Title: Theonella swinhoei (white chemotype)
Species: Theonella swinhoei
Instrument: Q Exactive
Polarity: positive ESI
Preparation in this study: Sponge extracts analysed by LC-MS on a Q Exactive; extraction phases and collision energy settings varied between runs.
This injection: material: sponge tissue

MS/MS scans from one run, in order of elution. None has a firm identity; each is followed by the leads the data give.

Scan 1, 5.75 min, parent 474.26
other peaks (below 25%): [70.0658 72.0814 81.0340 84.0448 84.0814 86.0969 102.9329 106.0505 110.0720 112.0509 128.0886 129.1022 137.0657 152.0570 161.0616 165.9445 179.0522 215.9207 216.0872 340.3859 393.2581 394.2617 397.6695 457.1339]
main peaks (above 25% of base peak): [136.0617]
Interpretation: Fragments with one fitting formula: 136.0617 C5H6N5+, 112.0509 C4H6N3O+, 81.0340 C5H5O+, 70.0658 C4H8N+.

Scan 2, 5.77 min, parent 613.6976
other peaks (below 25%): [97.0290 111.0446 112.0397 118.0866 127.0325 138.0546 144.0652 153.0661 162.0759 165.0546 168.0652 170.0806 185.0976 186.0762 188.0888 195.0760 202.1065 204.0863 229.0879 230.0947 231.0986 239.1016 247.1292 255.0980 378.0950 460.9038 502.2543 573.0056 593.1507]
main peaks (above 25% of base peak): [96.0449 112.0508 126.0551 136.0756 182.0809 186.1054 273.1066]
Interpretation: Fragments with one fitting formula: 153.0661 C7H9N2O2+, 136.0756 C8H10NO+, 126.0551 C6H8NO2+, 112.0508 C4H6N3O+, 112.0397 C5H6NO2+, 111.0446 C6H7O2+, 96.0449 C5H6NO+.

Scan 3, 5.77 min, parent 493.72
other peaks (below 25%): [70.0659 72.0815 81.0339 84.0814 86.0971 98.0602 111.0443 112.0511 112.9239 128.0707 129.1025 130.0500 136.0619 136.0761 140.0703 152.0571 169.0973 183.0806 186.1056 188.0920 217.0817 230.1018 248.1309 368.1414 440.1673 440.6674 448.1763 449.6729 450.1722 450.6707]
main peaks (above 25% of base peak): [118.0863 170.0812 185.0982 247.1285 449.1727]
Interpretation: Fragments with one fitting formula: 136.0619 C5H6N5+, 129.1025 C6H13N2O+, 128.0707 C6H10NO2+, 118.0863 C5H12NO2+, 111.0443 C6H7O2+, 86.0971 C5H12N+, 84.0814 C5H10N+, 81.0339 C5H5O+, 72.0815 C4H10N+.

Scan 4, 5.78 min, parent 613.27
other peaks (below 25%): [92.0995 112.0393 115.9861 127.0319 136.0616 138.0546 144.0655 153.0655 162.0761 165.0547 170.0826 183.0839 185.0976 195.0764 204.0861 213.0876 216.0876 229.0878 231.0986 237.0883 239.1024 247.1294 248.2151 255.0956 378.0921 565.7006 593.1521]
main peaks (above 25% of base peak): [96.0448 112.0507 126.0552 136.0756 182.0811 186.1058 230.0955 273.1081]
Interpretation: Fragments with one fitting formula: 144.0655 C6H10NO3+, 136.0756 C8H10NO+, 126.0552 C6H8NO2+, 112.0507 C4H6N3O+, 112.0393 C5H6NO2+, 96.0448 C5H6NO+.

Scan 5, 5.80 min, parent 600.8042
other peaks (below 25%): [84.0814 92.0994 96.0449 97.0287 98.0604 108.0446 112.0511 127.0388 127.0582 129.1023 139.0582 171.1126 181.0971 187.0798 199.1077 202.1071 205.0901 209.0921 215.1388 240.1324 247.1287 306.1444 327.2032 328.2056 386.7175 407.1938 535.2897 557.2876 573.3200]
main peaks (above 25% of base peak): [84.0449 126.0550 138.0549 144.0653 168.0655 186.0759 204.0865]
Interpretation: Fragments with one fitting formula: 138.0549 C7H8NO2+, 129.1023 C6H13N2O+, 126.0550 C6H8NO2+, 112.0511 C4H6N3O+, 108.0446 C6H6NO+, 98.0604 C5H8NO+, 97.0287 C5H5O2+, 96.0449 C5H6NO+, 84.0814 C5H10N+, 84.0449 C4H6NO+.

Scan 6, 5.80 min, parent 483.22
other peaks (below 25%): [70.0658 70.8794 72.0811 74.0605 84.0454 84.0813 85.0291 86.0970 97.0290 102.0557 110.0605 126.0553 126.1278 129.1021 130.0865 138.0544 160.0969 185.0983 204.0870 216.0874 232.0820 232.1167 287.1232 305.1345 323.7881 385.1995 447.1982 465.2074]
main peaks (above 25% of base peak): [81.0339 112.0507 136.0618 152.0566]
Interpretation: Fragments with one fitting formula: 136.0618 C5H6N5+, 129.1021 C6H13N2O+, 112.0507 C4H6N3O+, 102.0557 C4H8NO2+, 86.0970 C5H12N+, 84.0813 C5H10N+, 81.0339 C5H5O+, 70.0658 C4H8N+.

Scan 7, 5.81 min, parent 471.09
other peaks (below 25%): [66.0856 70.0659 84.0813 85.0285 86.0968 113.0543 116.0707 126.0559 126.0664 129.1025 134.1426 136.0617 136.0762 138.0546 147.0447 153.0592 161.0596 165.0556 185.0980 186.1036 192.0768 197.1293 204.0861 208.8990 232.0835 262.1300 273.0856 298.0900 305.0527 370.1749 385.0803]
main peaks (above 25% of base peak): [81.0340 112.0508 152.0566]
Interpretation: Fragments with one fitting formula: 112.0508 C4H6N3O+, 81.0340 C5H5O+, 70.0659 C4H8N+.

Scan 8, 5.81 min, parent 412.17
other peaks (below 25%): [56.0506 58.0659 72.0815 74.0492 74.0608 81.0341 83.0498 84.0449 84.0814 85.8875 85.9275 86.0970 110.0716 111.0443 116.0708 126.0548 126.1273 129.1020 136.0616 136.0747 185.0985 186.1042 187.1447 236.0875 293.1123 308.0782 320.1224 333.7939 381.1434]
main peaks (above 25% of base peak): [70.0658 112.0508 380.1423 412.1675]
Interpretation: Fragments with one fitting formula: 126.0548 C6H8NO2+, 116.0708 C5H10NO2+, 112.0508 C4H6N3O+, 111.0443 C6H7O2+, 110.0716 C5H8N3+, 86.0970 C5H12N+, 84.0814 C5H10N+, 84.0449 C4H6NO+, 83.0498 C5H7O+, 81.0341 C5H5O+, 74.0608 C3H8NO+, 72.0815 C4H10N+, 70.0658 C4H8N+.

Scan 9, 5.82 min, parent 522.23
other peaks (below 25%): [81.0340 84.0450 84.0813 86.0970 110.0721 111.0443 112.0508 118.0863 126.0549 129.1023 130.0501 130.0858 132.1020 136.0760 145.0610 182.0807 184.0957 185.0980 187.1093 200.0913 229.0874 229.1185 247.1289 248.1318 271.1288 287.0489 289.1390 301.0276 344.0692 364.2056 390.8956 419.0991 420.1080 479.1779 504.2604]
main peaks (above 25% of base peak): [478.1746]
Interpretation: Fragments with one fitting formula: 136.0760 C8H10NO+, 129.1023 C6H13N2O+, 118.0863 C5H12NO2+, 112.0508 C4H6N3O+, 84.0813 C5H10N+.

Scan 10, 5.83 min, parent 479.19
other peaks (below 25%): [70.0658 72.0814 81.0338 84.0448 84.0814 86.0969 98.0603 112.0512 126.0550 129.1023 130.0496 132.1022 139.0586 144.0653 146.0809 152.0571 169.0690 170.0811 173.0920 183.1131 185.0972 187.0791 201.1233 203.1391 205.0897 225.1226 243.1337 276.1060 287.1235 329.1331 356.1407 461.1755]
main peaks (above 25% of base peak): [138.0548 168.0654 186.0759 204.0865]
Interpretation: Fragments with one fitting formula: 129.1023 C6H13N2O+, 126.0550 C6H8NO2+, 86.0969 C5H12N+, 84.0814 C5H10N+, 84.0448 C4H6NO+, 70.0658 C4H8N+.

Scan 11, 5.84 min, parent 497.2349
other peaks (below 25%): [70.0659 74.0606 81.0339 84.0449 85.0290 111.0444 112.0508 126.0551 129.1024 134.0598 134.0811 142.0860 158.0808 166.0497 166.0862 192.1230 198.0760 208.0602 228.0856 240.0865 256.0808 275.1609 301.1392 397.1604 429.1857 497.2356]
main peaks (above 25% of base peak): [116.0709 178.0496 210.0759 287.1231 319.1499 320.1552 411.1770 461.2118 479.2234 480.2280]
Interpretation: Fragments with one fitting formula: 134.0811 C5H12NO3+, 129.1024 C6H13N2O+, 126.0551 C6H8NO2+, 116.0709 C5H10NO2+, 112.0508 C4H6N3O+, 111.0444 C6H7O2+, 85.0290 C4H5O2+, 84.0449 C4H6NO+, 81.0339 C5H5O+, 74.0606 C3H8NO+, 70.0659 C4H8N+.

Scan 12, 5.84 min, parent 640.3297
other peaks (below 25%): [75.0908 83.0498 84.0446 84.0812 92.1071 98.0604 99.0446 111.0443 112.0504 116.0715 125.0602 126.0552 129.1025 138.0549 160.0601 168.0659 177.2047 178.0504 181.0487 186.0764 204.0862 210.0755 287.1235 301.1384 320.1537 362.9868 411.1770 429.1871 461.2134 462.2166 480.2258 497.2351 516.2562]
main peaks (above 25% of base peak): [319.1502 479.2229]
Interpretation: Fragments with one fitting formula: 168.0659 C8H10NO3+, 138.0549 C7H8NO2+, 126.0552 C6H8NO2+.

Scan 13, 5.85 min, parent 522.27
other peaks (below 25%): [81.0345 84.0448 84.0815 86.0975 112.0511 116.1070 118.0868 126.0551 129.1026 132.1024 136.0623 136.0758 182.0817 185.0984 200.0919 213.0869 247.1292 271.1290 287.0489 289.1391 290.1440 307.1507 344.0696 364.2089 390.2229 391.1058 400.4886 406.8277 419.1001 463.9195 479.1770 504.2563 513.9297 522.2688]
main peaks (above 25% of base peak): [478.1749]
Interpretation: Fragments with one fitting formula: 136.0758 C8H10NO+, 132.1024 C6H14NO2+, 129.1026 C6H13N2O+, 118.0868 C5H12NO2+, 116.1070 C6H14NO+, 84.0815 C5H10N+.

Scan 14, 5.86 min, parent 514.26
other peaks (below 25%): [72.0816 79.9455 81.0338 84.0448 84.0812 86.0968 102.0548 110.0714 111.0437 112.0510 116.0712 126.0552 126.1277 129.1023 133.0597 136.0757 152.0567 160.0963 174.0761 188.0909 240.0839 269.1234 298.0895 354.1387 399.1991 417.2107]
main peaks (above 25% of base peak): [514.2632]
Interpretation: Fragments with one fitting formula: 136.0757 C8H10NO+, 129.1023 C6H13N2O+, 126.1277 C8H16N+, 126.0552 C6H8NO2+, 116.0712 C5H10NO2+, 112.0510 C4H6N3O+, 110.0714 C5H8N3+, 102.0548 C4H8NO2+, 86.0968 C5H12N+, 84.0812 C5H10N+, 84.0448 C4H6NO+, 81.0338 C5H5O+.

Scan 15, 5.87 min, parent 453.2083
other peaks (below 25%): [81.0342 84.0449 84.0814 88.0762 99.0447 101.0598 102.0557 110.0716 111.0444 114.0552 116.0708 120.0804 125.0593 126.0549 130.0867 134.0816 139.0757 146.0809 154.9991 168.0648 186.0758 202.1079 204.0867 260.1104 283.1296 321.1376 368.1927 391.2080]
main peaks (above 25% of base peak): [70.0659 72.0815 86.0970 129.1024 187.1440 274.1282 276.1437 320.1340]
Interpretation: Fragments with one fitting formula: 134.0816 C5H12NO3+, 130.0867 C6H12NO2+, 129.1024 C6H13N2O+, 126.0549 C6H8NO2+, 116.0708 C5H10NO2+, 114.0552 C5H8NO2+, 111.0444 C6H7O2+, 110.0716 C5H8N3+, 102.0557 C4H8NO2+, 101.0598 C5H9O2+, 99.0447 C5H7O2+, 88.0762 C4H10NO+, 86.0970 C5H12N+, 84.0814 C5H10N+, 84.0449 C4H6NO+, 72.0815 C4H10N+.

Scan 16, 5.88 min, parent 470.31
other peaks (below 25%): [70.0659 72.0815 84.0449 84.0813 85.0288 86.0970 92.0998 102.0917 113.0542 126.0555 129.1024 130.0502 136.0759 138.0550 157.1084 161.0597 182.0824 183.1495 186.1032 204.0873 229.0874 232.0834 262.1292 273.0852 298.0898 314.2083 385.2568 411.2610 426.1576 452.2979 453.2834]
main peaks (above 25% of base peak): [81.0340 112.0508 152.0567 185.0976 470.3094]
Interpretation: Fragments with one fitting formula: 157.1084 C6H13N4O+, 138.0550 C7H8NO2+, 129.1024 C6H13N2O+, 112.0508 C4H6N3O+, 102.0917 C5H12NO+, 86.0970 C5H12N+, 84.0813 C5H10N+, 81.0340 C5H5O+.
